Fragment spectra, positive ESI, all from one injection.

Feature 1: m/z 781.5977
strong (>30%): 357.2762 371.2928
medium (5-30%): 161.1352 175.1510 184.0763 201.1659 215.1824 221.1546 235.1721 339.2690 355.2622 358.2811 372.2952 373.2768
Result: Ion C49H81O7+, likely [M+H]+ of C49H80O7; structure open. Class: Steroids and steroid derivatives. (p = 0.73). Eluted at 8.1 min.
Structure candidates for C49H80O7 [M+H]+, most likely first: COC(=O)CCC(C)C1CCC2C3C(O)CC4CC(OC(=O)CCC(C)C5CCC6C7C(O)CC8CC(O)CCC8(C)C7CCC56C)CCC4(C)C3CCC12C (in silico): 0.07; CCCC(C)C1CCC2C3C(C(=O)OC4CCC5(C)C(CCC6C5CC(O)C5(C)C(C(C)CCC(=O)O)CCC65)C4)CC4CC(O)CCC4(C)C3CC(O)C12C: 0.04; CC(CCC(=O)OC1CCC2(C)C(C1)CC(O)C1C2CCC2(C)C1CCC2(C)C(C)CCC(=O)O)C1CCC2C3C(O)CC4CC(O)CCC4(C)C3CCC12C: 0.03; something else: 0.86
Peak assignments: 221.1546 C14H21O2+; 339.2690 C24H35O+; 355.2622 C24H35O2+; 357.2762 C24H37O2+; 371.2928 C25H39O2+

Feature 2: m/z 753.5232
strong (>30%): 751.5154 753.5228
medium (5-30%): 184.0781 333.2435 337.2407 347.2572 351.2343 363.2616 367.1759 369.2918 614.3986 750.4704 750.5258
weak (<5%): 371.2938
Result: Tentative composition C41H74N2O8P+. This ion alone may not settle the call. Eluted at 8.1 min.

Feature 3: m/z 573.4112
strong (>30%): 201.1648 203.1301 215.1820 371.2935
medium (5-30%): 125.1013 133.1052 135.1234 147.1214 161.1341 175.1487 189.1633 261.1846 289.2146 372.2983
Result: Tentative composition C35H57O6+. Some main peaks are unassigned, so the spectrum may be mixed. Eluted at 8.1 min.

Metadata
Source given for the study: animalia
Instrument: maXis
Preparation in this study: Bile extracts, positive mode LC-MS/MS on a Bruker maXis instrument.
Method: positive mode LC-MS/MS, maXis
Material: bile
Dataset: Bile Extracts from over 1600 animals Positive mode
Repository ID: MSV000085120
